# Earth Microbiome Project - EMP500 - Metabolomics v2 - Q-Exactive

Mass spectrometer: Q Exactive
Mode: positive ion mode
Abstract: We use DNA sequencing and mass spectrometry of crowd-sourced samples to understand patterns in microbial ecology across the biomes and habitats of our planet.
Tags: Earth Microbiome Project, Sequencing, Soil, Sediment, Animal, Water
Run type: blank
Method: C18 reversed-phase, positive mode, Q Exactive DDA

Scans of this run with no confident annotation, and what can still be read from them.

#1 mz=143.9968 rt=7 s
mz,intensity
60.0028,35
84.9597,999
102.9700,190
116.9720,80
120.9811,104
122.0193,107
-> Reads as inorganic or metal-containing ion. (p = 0.80)

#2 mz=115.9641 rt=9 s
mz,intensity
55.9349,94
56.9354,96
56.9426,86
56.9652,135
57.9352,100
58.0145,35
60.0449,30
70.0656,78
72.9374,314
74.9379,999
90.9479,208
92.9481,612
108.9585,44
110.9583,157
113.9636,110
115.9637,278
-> Reads as inorganic or metal-containing ion. (p = 0.80)

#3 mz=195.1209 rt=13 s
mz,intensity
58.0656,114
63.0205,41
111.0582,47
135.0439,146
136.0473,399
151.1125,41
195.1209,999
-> Ion formula C11H16NO2+; adduct and structure open. What was isolated is the M+1 isotope of that ion.

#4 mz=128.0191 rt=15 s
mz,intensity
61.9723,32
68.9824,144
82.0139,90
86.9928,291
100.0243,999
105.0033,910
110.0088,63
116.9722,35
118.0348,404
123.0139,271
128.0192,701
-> Likely magnesium adduct ion: MgC3H6NO3+. (p = 0.73)

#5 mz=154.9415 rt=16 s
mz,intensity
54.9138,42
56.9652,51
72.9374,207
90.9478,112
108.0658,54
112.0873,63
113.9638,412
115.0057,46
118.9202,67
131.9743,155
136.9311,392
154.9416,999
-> Reads as inorganic or metal-containing ion. (p = 0.80)

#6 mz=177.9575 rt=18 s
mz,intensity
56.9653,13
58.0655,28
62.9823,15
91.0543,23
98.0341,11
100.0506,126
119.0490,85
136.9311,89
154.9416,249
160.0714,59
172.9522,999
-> Reads as inorganic or metal-containing ion. (p = 0.80)

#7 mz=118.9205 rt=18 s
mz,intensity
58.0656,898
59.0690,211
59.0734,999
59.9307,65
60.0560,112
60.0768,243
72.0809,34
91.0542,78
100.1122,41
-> No confident formula. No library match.

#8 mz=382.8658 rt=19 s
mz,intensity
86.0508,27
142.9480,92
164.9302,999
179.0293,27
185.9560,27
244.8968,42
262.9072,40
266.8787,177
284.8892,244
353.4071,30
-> Reads as inorganic or metal-containing ion. (p = 0.80)

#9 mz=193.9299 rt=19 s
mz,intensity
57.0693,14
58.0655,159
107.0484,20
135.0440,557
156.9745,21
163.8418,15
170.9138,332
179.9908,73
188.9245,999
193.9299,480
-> Reads as inorganic or metal-containing ion. A better scan would help confirm this. (p = 0.78)

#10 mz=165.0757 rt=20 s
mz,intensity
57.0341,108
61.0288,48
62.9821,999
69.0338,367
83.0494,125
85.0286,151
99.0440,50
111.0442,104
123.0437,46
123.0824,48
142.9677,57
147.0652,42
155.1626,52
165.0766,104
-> Ion C6H13O5+, likely [M+H]+ of C6H12O5; structure open.

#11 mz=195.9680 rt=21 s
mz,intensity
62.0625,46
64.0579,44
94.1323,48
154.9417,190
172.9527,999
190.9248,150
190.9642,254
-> Reads as inorganic or metal-containing ion. (p = 0.80)

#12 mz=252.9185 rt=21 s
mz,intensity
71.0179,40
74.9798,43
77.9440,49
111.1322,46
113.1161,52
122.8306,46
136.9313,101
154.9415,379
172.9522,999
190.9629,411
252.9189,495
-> Reads as inorganic or metal-containing ion. (p = 0.80)

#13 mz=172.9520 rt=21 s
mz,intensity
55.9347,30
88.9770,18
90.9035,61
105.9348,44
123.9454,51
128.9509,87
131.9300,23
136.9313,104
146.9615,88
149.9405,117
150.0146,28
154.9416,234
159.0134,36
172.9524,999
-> Reads as inorganic or metal-containing ion. (p = 0.80)

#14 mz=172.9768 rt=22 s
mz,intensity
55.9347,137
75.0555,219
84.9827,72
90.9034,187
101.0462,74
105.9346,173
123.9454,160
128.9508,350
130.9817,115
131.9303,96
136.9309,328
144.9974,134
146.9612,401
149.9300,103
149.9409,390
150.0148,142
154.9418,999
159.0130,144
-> Reads as inorganic or metal-containing ion. (p = 0.80)

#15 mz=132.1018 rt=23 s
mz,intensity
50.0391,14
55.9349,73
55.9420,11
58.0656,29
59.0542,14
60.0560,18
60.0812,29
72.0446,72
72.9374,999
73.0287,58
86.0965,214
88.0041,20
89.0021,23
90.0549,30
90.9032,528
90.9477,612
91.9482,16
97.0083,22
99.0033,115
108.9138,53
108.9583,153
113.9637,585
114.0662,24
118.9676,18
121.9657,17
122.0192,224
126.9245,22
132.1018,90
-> Ion formula C6H14NO2+; adduct and structure open. Some main peaks are unassigned, so the spectrum may be mixed.
